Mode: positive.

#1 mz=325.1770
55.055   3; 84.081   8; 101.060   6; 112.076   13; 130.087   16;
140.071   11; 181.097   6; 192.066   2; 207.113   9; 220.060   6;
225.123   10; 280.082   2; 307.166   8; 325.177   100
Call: Best ion formula, uncertain: C16H25N2O5+. Confidence 0.56. Retention 142 s.
Peak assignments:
  325.177 precursor
  307.166 C16H23N2O4+
  225.123 C11H17N2O3+
  207.113 C11H15N2O2+
  192.066 C10H10NO3+
  181.097 C9H13N2O2+
  140.071 C7H10NO2+
  130.087 C6H12NO2+
  112.076 C6H10NO+
  101.060 C5H9O2+
  84.081 C5H10N+
  55.055 C4H7+

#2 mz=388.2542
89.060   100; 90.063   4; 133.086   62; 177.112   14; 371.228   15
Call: Likely Octaethylene glycol, OCCOCCOCCOCCOCCOCCOCCOCCO (C16H34O9, [M+NH4]+). Confidence 0.90. Retention 143 s.
Peak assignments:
  371.228 C16H35O9+
  177.112 C8H17O4+ (*CCOCCOCCOCCO)
  133.086 C6H13O3+ (*CCOCCOCCO)
  89.060 C4H9O2+ (*CCOCCO)
Chance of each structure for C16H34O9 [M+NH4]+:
  Octaethylene glycol, OCCOCCOCCOCCOCCOCCOCCOCCO, p=90%
  something else, p=10%

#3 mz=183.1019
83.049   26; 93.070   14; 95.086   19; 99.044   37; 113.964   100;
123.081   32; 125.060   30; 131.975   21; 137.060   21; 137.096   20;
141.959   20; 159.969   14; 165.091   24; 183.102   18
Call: Likely formula C10H14O3 ([M+H]+, ion C10H15O3+). Confidence 0.83. Retention 144 s.
Peak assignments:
  183.102 precursor
  165.091 C10H13O2+
  137.096 C9H13O+
  137.060 C8H9O2+
  125.060 C7H9O2+
  123.081 C8H11O+
  99.044 C5H7O2+
  95.086 C7H11+
  93.070 C7H9+
  83.049 C5H7O+

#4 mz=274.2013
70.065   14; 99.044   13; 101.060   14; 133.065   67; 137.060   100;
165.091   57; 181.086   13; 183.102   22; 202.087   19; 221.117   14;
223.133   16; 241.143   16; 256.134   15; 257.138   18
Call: Likely formula C14H24O4 ([M+NH4]+, ion C14H28NO4+). Confidence 0.76. Retention 143 s.
Peak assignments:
  137.060 C8H9O2+
  133.065 C9H9O+
  101.060 C5H9O2+
  99.044 C5H7O2+

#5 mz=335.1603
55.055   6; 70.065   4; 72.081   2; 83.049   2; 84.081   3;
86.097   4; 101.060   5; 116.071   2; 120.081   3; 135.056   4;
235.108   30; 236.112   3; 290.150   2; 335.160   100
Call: Likely formula C17H22N2O5 ([M+H]+, ion C17H23N2O5+). A better scan would help confirm this. Confidence 0.73. Retention 141 s.
Peak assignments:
  335.160 precursor
  235.108 C12H15N2O3+
  135.056 C7H7N2O+
  120.081 C8H10N+
  116.071 C5H10NO2+
  101.060 C5H9O2+
  86.097 C5H12N+
  84.081 C5H10N+
  83.049 C5H7O+
  72.081 C4H10N+
  70.065 C4H8N+
  55.055 C4H7+

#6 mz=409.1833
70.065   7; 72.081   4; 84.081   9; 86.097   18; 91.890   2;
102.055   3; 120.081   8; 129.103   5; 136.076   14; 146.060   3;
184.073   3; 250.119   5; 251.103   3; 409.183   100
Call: By mass alone: 136.076 C8H10NO+, 129.103 C6H13N2O+, 120.081 C8H10N+, 102.055 C4H8NO2+, 86.097 C5H12N+, 84.081 C5H10N+, 72.081 C4H10N+, 70.065 C4H8N+. Possible markers: 136.076 (tyrosine immonium), 120.081 (phenylalanine immonium), 84.081 (lysine or pipecolate immonium). Ranked ion formulas (unconfirmed): C17H25N6O6+, score 0.13. Retention 143 s.

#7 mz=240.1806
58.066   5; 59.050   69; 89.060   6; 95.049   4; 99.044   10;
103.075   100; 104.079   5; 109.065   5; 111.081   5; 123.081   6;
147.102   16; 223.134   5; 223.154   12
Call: Likely Tetraglyme, COCCOCCOCCOCCOC (C10H22O5, [M+NH4]+). Confidence 0.79. Retention 144 s.
Peak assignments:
  223.154 C10H23O5+
  147.102 C7H15O3+ (*CCOCCOCCOC)
  123.081 C8H11O+
  111.081 C7H11O+
  109.065 C7H9O+
  103.075 C5H11O2+ (*CCOCCOC)
  99.044 C5H7O2+
  95.049 C6H7O+
  89.060 C4H9O2+ (*COCCOC)
  59.050 C3H7O+
Chance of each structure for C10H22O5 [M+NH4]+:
  Tetraglyme, COCCOCCOCCOCCOC, p=79%
  something else, p=21%

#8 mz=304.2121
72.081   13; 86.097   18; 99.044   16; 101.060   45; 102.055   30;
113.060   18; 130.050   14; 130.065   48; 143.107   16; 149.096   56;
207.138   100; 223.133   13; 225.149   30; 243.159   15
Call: Best ion formula, uncertain: C15H30NO5+. Confidence 0.85. Retention 142 s.
Peak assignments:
  243.159 C13H23O4+
  225.149 C13H21O3+
  223.133 C13H19O3+
  207.138 C13H19O2+
  149.096 C10H13O+
  143.107 C8H15O2+
  113.060 C6H9O2+
  101.060 C5H9O2+
  99.044 C5H7O2+
